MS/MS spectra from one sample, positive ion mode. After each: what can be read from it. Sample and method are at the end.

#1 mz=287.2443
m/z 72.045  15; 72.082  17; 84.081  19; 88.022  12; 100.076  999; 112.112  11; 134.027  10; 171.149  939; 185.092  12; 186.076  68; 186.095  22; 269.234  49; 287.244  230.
Likely N1,N12-Diacetylspermine, CC(=O)NCCCNCCCCNCCCNC(C)=O (C14H30N4O2, [M+H]+). Class: Carboximidic acids and derivatives. Elutes at 19 s.
Assigned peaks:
  m/z 287.244 C14H31N4O2+ (precursor)
  m/z 269.234 C14H29N4O+ (H2O lost)
  m/z 171.149 C9H19N2O+ from *CCCCNCCCNC(C)=O
  m/z 100.076 C5H10NO+ from *CCCNC(C)=O
Chance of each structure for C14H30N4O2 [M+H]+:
  N1,N12-Diacetylspermine, CC(=O)NCCCNCCCCNCCCNC(C)=O 0.73
  something else 0.27

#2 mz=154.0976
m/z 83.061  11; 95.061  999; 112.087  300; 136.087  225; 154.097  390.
Likely N-Acetylhistamine, CC(=O)NCCc1c[nH]cn1 (C7H11N3O, [M+H]+). Elutes at 20 s.
Assigned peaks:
  m/z 154.097 C7H12N3O+ (precursor)
  m/z 136.087 C7H10N3+ (H2O lost)
  m/z 112.087 C5H10N3+ (C2H2O lost)
  m/z 95.061 C5H7N2+ from *CCc1c[nH]cn1
Chance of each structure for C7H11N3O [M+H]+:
  N-Acetylhistamine, CC(=O)NCCc1c[nH]cn1 0.88
  something else 0.12

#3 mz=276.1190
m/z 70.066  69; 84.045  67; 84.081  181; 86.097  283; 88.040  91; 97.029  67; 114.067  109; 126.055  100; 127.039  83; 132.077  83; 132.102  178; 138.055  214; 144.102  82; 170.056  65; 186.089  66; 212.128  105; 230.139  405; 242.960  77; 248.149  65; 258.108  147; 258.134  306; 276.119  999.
The ion is C10H18N3O6+. A better scan would help confirm this. Elutes at 21 s.
Assigned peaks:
  m/z 276.119 C10H18N3O6+ (precursor)
  m/z 258.108 C10H16N3O5+ (H2O lost)
  m/z 170.056 C6H8N3O3+ (C4H10O3 lost)
  m/z 144.102 C7H14NO2+ (C3H4N2O4 lost)
  m/z 138.055 C7H8NO2+ (C3H10N2O4 lost)
  m/z 132.102 C6H14NO2+ (C4H4N2O4 lost)
  m/z 132.077 C4H10N3O2+ (C6H8O4 lost)
  m/z 127.039 C6H7O3+ (C4H11N3O3 lost)
  m/z 126.055 C6H8NO2+ (C4H10N2O4 lost)
  m/z 114.067 C4H8N3O+ (C6H10O5 lost)
  m/z 97.029 C5H5O2+ (C5H13N3O4 lost)
  m/z 88.040 C3H6NO2+ (C7H12N2O4 lost)
  m/z 86.097 C5H12N+ (C5H6N2O6 lost)
  m/z 84.081 C5H10N+ (C5H8N2O6 lost)
  m/z 84.045 C4H6NO+ (C6H12N2O5 lost)
  m/z 70.066 C4H8N+

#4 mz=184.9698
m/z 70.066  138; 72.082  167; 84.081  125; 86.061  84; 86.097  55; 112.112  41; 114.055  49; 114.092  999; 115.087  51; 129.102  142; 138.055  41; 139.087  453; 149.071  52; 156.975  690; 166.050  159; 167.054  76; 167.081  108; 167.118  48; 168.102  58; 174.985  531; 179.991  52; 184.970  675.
Likely inorganic or metal-containing ion. A better scan would help confirm this. Elutes at 21 s.

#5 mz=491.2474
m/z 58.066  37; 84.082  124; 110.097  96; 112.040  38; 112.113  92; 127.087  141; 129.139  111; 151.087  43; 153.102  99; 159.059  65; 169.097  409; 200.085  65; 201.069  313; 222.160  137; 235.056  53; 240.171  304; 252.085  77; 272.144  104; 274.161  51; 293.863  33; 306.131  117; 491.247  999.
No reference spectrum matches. Tentative formulas, best first: C28H35N4O2S+, score 0.14. Small ions: 153.102 C8H13N2O+, 151.087 C8H11N2O+, 129.139 C7H17N2+, 127.087 C6H11N2O+, 112.113 C7H14N+, 112.040 C5H6NO2+, 110.097 C7H12N+, 84.082 C5H10N+, 58.066 C3H8N+. Elutes at 22 s.

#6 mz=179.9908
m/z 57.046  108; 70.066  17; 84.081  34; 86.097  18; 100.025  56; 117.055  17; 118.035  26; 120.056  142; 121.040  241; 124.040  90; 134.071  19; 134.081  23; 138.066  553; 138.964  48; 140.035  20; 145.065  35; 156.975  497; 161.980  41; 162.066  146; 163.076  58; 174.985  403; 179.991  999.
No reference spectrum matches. Formula: undetermined. Losses from the precursor: HPO3 to 100.025. Elutes at 22 s.

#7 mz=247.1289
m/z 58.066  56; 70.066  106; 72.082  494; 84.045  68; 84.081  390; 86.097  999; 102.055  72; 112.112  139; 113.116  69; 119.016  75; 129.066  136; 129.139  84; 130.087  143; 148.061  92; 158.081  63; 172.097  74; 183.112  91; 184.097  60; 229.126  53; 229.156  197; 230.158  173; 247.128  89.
Tentatively Val-Glu, CC(C)C(N)C(=O)NC(CCC(=O)O)C(=O)O or a related isomer (C10H18N2O5, [M+H]+). Class: Carboxylic acids and derivatives. A better scan would help confirm this. Elutes at 23 s.
Assigned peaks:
  m/z 247.128 C10H19N2O5+ (precursor)
  m/z 184.097 C9H14NO3+ (CH5NO2 lost)
  m/z 172.097 C8H14NO3+ (C2H5NO2 lost)
  m/z 158.081 C7H12NO3+ (C3H7NO2 lost)
  m/z 148.061 C5H10NO4+ (C5H9NO lost)
  m/z 130.087 C6H12NO2+ (C4H7NO3 lost)
  m/z 129.139 C7H17N2+ (C3H2O5 lost)
  m/z 129.066 C5H9N2O2+ (C5H10O3 lost)
  m/z 112.112 C7H14N+ (C3H5NO5 lost)
  m/z 102.055 C4H8NO2+ (C6H11NO3 lost)
  m/z 86.097 C5H12N+ (C5H7NO5 lost)
  m/z 84.081 C5H10N+ (C5H9NO5 lost)
  m/z 84.045 C4H6NO+ (C6H13NO4 lost)
  m/z 72.082 C4H10N+ (C6H9NO5 lost)
  m/z 70.066 C4H8N+ (C6H11NO5 lost)
  m/z 58.066 C3H8N+ (C7H11NO5 lost)
Chance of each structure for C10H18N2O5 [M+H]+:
  Val-Glu, CC(C)C(N)C(=O)NC(CCC(=O)O)C(=O)O 0.68
  something else 0.32

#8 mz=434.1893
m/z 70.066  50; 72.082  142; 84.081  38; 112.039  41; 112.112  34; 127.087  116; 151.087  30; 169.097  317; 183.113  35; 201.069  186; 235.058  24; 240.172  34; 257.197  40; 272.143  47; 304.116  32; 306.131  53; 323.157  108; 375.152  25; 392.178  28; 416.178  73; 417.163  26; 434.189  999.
Likely formula C17H31N5O4S2 ([M+H]+, ion C17H32N5O4S2+). Elutes at 25 s.
Assigned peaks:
  m/z 434.189 C17H32N5O4S2+ (precursor)
  m/z 417.163 C17H29N4O4S2+ (NH3 lost)
  m/z 416.178 C17H30N5O3S2+ (H2O lost)
  m/z 392.178 C15H30N5O3S2+ (C2H2O lost)
  m/z 375.152 C15H27N4O3S2+ (C2H5NO lost)
  m/z 323.157 C12H27N4O2S2+ (C5H5NO2 lost)
  m/z 306.131 C12H24N3O2S2+ (C5H8N2O2 lost)
  m/z 304.116 C12H22N3O2S2+ (C5H10N2O2 lost)
  m/z 272.143 C12H22N3O2S+ (C5H10N2O2S lost)
  m/z 257.197 C12H25N4O2+ (C5H7NO2S2 lost)
  m/z 240.172 C12H22N3O2+ (C5H10N2O2S2 lost)
  m/z 183.113 C9H15N2O2+
  m/z 169.097 C8H13N2O2+
  m/z 151.087 C8H11N2O+
  m/z 127.087 C6H11N2O+
  m/z 112.112 C7H14N+
  m/z 112.039 C5H6NO2+
  m/z 84.081 C5H10N+
  m/z 72.082 C4H10N+
  m/z 70.066 C4H8N+

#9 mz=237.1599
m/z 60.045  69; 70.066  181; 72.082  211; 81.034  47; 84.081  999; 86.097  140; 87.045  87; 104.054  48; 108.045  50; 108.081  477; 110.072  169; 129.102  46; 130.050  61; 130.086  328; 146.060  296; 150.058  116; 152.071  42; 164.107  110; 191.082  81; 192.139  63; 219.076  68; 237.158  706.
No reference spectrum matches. Tentative formulas, best first: C13H21N2O2+, score 0.50. Small ions: 130.086 C6H12NO2+, 108.081 C7H10N+, 108.045 C6H6NO+, 87.045 C4H7O2+, 86.097 C5H12N+, 84.081 C5H10N+, 72.082 C4H10N+, 70.066 C4H8N+. Elutes at 25 s.

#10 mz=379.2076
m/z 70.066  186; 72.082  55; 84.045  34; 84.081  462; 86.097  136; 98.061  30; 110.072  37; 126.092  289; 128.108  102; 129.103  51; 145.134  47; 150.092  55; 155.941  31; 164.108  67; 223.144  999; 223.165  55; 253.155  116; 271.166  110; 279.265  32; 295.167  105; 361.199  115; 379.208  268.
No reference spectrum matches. Tentative formulas, best first: C16H31N2O8+, score 0.85. Top candidate: [M+H]+ of C16H30N2O8. If C16H31N2O8+: fragments: 361.199 C16H29N2O7+, 271.166 C13H23N2O4+, 253.155 C13H21N2O3+, 223.165 C9H23N2O4+, 164.108 C10H14NO+, 150.092 C9H12NO+, 145.134 C7H17N2O+, 129.103 C6H13N2O+, 128.108 C7H14NO+, 126.092 C7H12NO+, 86.097 C5H12N+, 84.081 C5H10N+, 72.082 C4H10N+, 70.066 C4H8N+. Elutes at 27 s.

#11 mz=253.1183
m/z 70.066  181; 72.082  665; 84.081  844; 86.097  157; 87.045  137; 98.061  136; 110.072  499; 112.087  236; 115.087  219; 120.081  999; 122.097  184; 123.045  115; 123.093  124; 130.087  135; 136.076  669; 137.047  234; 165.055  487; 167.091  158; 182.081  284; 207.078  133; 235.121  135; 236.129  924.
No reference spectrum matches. Formula: undetermined. Losses from the precursor: C2H6O to 207.078. Small ions: 136.076 C8H10NO+, 130.087 C6H12NO2+, 123.093 C7H11N2+, 123.045 C7H7O2+, 122.097 C8H12N+, 120.081 C8H10N+, 115.087 C5H11N2O+, 112.087 C5H10N3+, 110.072 C5H8N3+, 84.081 C5H10N+, 72.082 C4H10N+. Elutes at 27 s.

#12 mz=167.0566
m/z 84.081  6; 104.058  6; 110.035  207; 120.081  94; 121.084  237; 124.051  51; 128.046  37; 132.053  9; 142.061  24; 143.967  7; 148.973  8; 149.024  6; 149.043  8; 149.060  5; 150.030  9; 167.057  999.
The ion is C6H7N4O2+. Elutes at 29 s.

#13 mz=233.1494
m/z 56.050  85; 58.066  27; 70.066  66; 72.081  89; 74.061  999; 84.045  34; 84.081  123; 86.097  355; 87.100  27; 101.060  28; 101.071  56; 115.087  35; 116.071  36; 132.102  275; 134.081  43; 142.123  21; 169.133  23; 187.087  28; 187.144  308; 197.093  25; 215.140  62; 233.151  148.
Likely formula C10H20N2O4 ([M+H]+, ion C10H21N2O4+). Elutes at 30 s.
Assigned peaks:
  m/z 233.151 C10H21N2O4+ (precursor)
  m/z 215.140 C10H19N2O3+ (H2O lost)
  m/z 187.144 C9H19N2O2+ (CH2O2 lost)
  m/z 134.081 C5H12NO3+ (C5H9NO lost)
  m/z 132.102 C6H14NO2+ (C4H7NO2 lost)
  m/z 101.071 C4H9N2O+ (C6H12O3 lost)
  m/z 86.097 C5H12N+ (C5H9NO4 lost)
  m/z 84.081 C5H10N+ (C5H11NO4 lost)
  m/z 74.061 C3H8NO+ (C7H13NO3 lost)
  m/z 72.081 C4H10N+ (C6H11NO4 lost)
  m/z 70.066 C4H8N+ (C6H13NO4 lost)
  m/z 56.050 C3H6N+ (C7H15NO4 lost)
Chance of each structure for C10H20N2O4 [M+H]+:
  Threonylleucine, CC(C)CC(NC(=O)C(N)C(C)O)C(=O)O 0.30
  Thr-Ile, CCC(C)C(NC(=O)C(N)C(C)O)C(=O)O 0.10
  something else 0.60

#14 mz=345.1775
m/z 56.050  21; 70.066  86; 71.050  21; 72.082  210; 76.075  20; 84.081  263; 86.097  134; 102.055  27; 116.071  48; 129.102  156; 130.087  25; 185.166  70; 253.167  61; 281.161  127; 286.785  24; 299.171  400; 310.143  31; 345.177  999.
Tentative composition C14H25N4O6+. Elutes at 31 s.
Assigned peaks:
  m/z 345.177 C14H25N4O6+ (precursor)
  m/z 299.171 C13H23N4O4+ (CH2O2 lost)
  m/z 281.161 C13H21N4O3+ (CH2O2 + H2O lost)
  m/z 253.167 C12H21N4O2+ (C2H4O4 lost)
  m/z 185.166 C10H21N2O+ (C4H4N2O5 lost)
  m/z 130.087 C6H12NO2+
  m/z 129.102 C6H13N2O+
  m/z 116.071 C5H10NO2+
  m/z 102.055 C4H8NO2+
  m/z 86.097 C5H12N+
  m/z 84.081 C5H10N+
  m/z 76.075 C3H10NO+
  m/z 72.082 C4H10N+
  m/z 71.050 C4H7O+
  m/z 70.066 C4H8N+
  m/z 56.050 C3H6N+

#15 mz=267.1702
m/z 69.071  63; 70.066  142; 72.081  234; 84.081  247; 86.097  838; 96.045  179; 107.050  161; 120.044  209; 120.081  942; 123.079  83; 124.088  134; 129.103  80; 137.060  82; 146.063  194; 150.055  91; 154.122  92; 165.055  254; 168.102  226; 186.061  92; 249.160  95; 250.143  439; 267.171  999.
Likely formula C14H22N2O3 ([M+H]+, ion C14H23N2O3+). Elutes at 31 s.
Assigned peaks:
  m/z 267.171 C14H23N2O3+ (precursor)
  m/z 249.160 C14H21N2O2+ (H2O lost)
  m/z 168.102 C9H14NO2+ (C5H9NO lost)
  m/z 165.055 C9H9O3+ (C5H14N2 lost)
  m/z 154.122 C9H16NO+ (C5H7NO2 lost)
  m/z 150.055 C8H8NO2+ (C6H15NO lost)
  m/z 137.060 C8H9O2+ (C6H14N2O lost)
  m/z 129.103 C6H13N2O+ (C8H10O2 lost)
  m/z 120.081 C8H10N+ (C6H13NO3 lost)
  m/z 120.044 C7H6NO+ (C7H17NO2 lost)
  m/z 107.050 C7H7O+ (C7H16N2O2 lost)
  m/z 96.045 C5H6NO+ (C9H17NO2 lost)
  m/z 86.097 C5H12N+ (C9H11NO3 lost)
  m/z 84.081 C5H10N+ (C9H13NO3 lost)
  m/z 72.081 C4H10N+ (C10H13NO3 lost)
  m/z 70.066 C4H8N+ (C10H15NO3 lost)
  m/z 69.071 C5H9+ (C9H14N2O3 lost)
Chance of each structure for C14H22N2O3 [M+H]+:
  N-(5-aminopentyl)-3-(3,4-dihydroxyphenyl)propanamide, NCCCCCNC(=O)CCc1ccc(O)c(O)c1 0.36
  6-amino-N-[2-(3,4-dihydroxyphenyl)ethyl]hexanamide, NCCCCCC(=O)NCCc1ccc(O)c(O)c1 0.06
  NCCCCCNC(Cc1ccc(O)cc1)C(=O)O (in silico) 0.05
  NCCCCCNC(=O)C(O)Cc1ccc(O)cc1 (in silico) 0.03
  something else 0.50

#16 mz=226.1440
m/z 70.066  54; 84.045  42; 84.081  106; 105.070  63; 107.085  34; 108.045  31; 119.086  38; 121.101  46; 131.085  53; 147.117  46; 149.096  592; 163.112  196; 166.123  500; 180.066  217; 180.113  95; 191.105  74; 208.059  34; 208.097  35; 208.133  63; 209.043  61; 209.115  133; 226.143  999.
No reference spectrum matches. Formula: undetermined. Losses from the precursor: C2H4O2 to 166.123. Small ions: 166.123 C10H16NO+, 163.112 C11H15O+, 149.096 C10H13O+, 147.117 C11H15+, 121.101 C9H13+, 119.086 C9H11+, 108.045 C6H6NO+, 107.085 C8H11+, 105.070 C8H9+, 84.081 C5H10N+, 84.045 C4H6NO+, 70.066 C4H8N+. Elutes at 33 s.

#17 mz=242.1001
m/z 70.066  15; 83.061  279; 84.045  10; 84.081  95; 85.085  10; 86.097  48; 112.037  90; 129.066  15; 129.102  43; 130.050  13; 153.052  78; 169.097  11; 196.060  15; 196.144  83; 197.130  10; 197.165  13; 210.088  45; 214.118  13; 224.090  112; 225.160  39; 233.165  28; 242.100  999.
The ion is C9H17NNaO5+. Elutes at 33 s.

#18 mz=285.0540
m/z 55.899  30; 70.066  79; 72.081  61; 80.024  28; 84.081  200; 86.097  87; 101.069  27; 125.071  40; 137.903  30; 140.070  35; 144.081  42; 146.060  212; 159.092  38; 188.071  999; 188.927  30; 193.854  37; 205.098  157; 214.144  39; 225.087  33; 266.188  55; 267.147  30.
Likely 3-(1H-indol-3-yl)-2-(sulfoamino)propanoic acid, O=C(O)C(Cc1c[nH]c2ccccc12)NS(=O)(=O)O (C11H12N2O5S, [M+H]+). Elutes at 35 s.
Assigned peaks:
  m/z 205.098 C11H13N2O2+ from *NC(Cc1c[nH]c2ccccc12)C(=O)O
  m/z 188.071 C11H10NO2+ from *C(Cc1c[nH]c2ccccc12)C(=O)O
  m/z 146.060 C9H8NO+ (C2H5NO4S lost)
  m/z 144.081 C10H10N+ (CH3NO5S lost)
  m/z 125.071 C6H9N2O+ (C5H4O4S lost)
  m/z 84.081 C5H10N+
  m/z 70.066 C4H8N+
Chance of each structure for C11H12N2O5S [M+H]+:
  3-(1H-indol-3-yl)-2-(sulfoamino)propanoic acid, O=C(O)C(Cc1c[nH]c2ccccc12)NS(=O)(=O)O 0.73
  something else 0.27

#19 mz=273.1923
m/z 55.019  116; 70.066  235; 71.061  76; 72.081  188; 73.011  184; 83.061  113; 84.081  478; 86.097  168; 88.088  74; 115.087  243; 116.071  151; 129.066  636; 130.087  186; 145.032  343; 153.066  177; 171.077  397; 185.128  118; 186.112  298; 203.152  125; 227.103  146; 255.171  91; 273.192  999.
Likely formula C12H24N4O3 ([M+H]+, ion C12H25N4O3+). A better scan would help confirm this. Elutes at 35 s.
Assigned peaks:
  m/z 273.192 C12H25N4O3+ (precursor)
  m/z 186.112 C9H16NO3+ (C3H9N3 lost)
  m/z 185.128 C9H17N2O2+ (C3H8N2O lost)
  m/z 171.077 C7H11N2O3+ (C5H14N2 lost)
  m/z 130.087 C6H12NO2+ (C6H13N3O lost)
  m/z 129.066 C5H9N2O2+ (C7H16N2O lost)
  m/z 116.071 C5H10NO2+ (C7H15N3O lost)
  m/z 115.087 C5H11N2O+ (C7H14N2O2 lost)
  m/z 88.088 C3H10N3+ (C9H15NO3 lost)
  m/z 86.097 C5H12N+ (C7H13N3O3 lost)
  m/z 84.081 C5H10N+ (C7H15N3O3 lost)
  m/z 83.061 C4H7N2+ (C8H18N2O3 lost)
  m/z 72.081 C4H10N+
  m/z 71.061 C3H7N2+
  m/z 70.066 C4H8N+
  m/z 55.019 C3H3O+

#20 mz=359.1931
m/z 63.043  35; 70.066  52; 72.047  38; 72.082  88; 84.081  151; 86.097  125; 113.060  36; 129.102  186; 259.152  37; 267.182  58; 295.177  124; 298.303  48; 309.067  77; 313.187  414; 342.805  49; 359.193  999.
Tentative composition C15H27N4O6+. This ion alone may not settle the call. Elutes at 40 s.
Assigned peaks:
  m/z 359.193 C15H27N4O6+ (precursor)
  m/z 313.187 C14H25N4O4+ (CH2O2 lost)
  m/z 295.177 C14H23N4O3+ (CH2O2 + H2O lost)
  m/z 267.182 C13H23N4O2+ (C2H4O4 lost)
  m/z 129.102 C6H13N2O+
  m/z 113.060 C6H9O2+
  m/z 86.097 C5H12N+
  m/z 84.081 C5H10N+
  m/z 72.082 C4H10N+
  m/z 70.066 C4H8N+

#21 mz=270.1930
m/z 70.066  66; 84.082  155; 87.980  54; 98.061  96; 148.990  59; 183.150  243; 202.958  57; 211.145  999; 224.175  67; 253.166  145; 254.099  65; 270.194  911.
Tentatively cyclo(L-Leu-Arg), CC(C)CC1NC(=O)C(CCCNC(=N)N)NC1=O or a related isomer (C12H23N5O2, [M+H]+). Class: Carboxylic acids and derivatives. Elutes at 42 s.
Assigned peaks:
  m/z 270.194 C12H24N5O2+ (precursor)
  m/z 253.166 C12H21N4O2+ (NH3 lost)
  m/z 211.145 C11H19N2O2+ (CH5N3 lost)
  m/z 183.150 C10H19N2O+ (C2H5N3O lost)
  m/z 98.061 C5H8NO+ (C7H16N4O lost)
  m/z 84.082 C5H10N+ (C7H14N4O2 lost)
  m/z 70.066 C4H8N+
Chance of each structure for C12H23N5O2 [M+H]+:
  cyclo(L-Leu-Arg), CC(C)CC1NC(=O)C(CCCNC(=N)N)NC1=O 0.44
  CCC(C)C1NC(=O)C(CCCNC(=N)N)NC1=O (in silico) 0.07
  something else 0.49

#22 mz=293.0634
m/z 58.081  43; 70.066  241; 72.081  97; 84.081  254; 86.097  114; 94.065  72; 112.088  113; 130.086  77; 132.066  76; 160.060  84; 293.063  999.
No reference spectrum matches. Formula: undetermined. Small ions: 132.066 C5H10NO3+, 130.086 C6H12NO2+, 86.097 C5H12N+, 84.081 C5H10N+, 72.081 C4H10N+. Elutes at 43 s.

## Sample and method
Species: Homo sapiens
Mass spectrometer: Q Exactive
Study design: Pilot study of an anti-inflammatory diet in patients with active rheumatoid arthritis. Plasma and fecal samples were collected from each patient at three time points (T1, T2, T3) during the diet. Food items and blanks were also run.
This injection: time: visit T2; treatment: anti-inflammatory diet; clinical group: rheumatoid arthritis; extract: methanol-water (1:1); material: feces; method: C18 reverse phase, ESI positive, Q Exactive
Dataset: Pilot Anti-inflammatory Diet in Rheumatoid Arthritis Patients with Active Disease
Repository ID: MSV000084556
